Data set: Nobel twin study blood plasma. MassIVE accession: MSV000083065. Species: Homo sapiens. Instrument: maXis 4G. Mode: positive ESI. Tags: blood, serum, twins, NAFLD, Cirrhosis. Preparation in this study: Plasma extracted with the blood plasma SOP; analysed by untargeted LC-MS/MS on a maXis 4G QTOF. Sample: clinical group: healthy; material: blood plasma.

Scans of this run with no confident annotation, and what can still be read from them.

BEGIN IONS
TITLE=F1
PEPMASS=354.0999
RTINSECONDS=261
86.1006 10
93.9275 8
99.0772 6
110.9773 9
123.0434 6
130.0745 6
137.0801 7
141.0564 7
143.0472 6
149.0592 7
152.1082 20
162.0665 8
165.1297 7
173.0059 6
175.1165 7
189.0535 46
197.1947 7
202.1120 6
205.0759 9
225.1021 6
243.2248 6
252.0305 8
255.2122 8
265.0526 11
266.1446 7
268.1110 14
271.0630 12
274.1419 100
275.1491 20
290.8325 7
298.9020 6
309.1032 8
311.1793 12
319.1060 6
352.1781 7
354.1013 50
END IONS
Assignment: Ion formula probably C16H20NO6S+. This scan alone may not settle the call.

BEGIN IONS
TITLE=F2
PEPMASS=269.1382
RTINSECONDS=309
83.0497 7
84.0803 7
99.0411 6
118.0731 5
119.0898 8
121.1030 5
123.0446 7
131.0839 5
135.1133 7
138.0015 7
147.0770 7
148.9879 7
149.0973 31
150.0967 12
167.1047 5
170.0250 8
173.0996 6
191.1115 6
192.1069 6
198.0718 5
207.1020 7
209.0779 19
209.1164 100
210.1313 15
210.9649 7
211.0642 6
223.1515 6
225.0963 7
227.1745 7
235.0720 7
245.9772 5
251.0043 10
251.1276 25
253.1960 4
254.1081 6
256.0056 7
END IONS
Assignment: Likely formula C14H20O5 ([M+H]+, ion C14H21O5+).
Fragment ions: 83.0497 C5H7O+; 123.0446 C7H7O2+; 207.1020 C12H15O3+; 209.1164 C12H17O3+; 251.1276 C14H19O4+
Candidates for C14H20O5 [M+H]+, with the chance of each: CCCCCc1oc(CCC(=O)O)c(C(=O)O)c1C (0.31); CC(=O)OCCC=CCC1C(=O)CCC1CC(=O)O (0.05); something else (0.64)

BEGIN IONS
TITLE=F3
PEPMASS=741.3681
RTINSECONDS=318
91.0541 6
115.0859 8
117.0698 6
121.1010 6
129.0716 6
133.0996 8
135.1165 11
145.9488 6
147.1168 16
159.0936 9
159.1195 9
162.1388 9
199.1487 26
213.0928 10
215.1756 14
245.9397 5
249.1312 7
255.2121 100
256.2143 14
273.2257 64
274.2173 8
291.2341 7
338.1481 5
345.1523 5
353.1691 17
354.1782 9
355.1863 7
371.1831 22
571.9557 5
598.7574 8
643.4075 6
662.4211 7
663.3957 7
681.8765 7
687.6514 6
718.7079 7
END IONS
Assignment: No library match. Formula: undetermined. Small ions: 147.1168 C11H15+, 135.1165 C10H15+, 121.1010 C9H13+, 117.0698 C9H9+, 91.0541 C7H7+.

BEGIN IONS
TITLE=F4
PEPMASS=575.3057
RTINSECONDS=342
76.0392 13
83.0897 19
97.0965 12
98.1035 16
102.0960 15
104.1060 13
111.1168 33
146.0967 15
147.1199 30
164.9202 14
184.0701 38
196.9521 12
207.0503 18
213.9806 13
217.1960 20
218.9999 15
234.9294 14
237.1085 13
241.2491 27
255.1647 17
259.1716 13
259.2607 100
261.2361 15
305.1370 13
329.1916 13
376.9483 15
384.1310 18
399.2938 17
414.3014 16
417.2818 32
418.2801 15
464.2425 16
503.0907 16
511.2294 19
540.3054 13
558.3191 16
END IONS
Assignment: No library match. Formula: undetermined. Small ions: 146.0967 C10H12N+, 111.1168 C8H15+, 76.0392 C2H6NO2+.

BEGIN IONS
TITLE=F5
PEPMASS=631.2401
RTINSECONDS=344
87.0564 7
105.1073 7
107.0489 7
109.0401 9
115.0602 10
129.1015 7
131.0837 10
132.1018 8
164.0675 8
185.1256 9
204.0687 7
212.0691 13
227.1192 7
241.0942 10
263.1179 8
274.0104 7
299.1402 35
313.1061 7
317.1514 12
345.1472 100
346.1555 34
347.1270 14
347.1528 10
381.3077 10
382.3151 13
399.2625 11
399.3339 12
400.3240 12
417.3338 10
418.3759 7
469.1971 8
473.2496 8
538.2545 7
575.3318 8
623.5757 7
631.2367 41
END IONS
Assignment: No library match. Formula: undetermined. Small ions: 109.0401 C5H5N2O+.

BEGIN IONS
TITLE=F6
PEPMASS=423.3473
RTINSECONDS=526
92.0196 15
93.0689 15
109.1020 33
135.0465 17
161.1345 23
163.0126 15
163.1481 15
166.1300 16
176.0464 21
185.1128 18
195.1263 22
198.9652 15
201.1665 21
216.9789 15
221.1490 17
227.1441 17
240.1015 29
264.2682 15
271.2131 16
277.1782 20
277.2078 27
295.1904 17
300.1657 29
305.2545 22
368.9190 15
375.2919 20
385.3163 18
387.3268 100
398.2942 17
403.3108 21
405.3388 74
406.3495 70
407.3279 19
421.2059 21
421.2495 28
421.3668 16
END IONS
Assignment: Ion formula probably C26H47O4+. Much of the strong signal is not assigned to this ion.

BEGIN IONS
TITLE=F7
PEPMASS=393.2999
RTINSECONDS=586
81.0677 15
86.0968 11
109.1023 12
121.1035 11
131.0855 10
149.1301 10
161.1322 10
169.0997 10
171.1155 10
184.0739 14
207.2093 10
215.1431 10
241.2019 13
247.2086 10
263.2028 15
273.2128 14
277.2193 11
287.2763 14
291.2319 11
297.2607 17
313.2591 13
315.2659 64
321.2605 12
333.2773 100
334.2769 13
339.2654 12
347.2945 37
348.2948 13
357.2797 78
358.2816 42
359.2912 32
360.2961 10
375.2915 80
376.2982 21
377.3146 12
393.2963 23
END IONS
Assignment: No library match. Formula: undetermined. Mass differences fit 2 H2O to 357.2797, CH2O2 to 347.2945. Small ions: 161.1322 C12H17+, 131.0855 C10H11+, 86.0968 C5H12N+.

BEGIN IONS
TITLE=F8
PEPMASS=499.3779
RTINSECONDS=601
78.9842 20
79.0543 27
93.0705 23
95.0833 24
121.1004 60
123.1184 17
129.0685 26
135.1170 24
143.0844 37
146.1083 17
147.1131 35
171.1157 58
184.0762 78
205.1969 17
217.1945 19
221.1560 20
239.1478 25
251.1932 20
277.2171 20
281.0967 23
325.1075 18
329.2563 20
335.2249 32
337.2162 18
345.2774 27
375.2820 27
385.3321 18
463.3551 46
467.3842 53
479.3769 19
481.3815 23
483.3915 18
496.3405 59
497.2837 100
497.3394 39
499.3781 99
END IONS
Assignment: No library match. Formula: undetermined. Small ions: 147.1131 C6H15N2O2+, 135.1170 C10H15+, 93.0705 C7H9+, 79.0543 C6H7+.

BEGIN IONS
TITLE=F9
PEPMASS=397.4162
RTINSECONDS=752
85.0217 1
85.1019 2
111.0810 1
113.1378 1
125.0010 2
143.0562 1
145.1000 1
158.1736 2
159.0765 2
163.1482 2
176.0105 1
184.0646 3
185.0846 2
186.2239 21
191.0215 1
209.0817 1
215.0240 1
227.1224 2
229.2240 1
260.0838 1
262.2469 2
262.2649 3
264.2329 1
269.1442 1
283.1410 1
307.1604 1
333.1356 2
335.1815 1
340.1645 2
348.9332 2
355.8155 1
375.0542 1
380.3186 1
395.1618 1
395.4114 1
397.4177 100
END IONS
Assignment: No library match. Formula: undetermined. Small ions: 163.1482 C12H19+, 159.0765 C6H11N2O3+, 111.0810 C7H11O+, 85.1019 C6H13+.
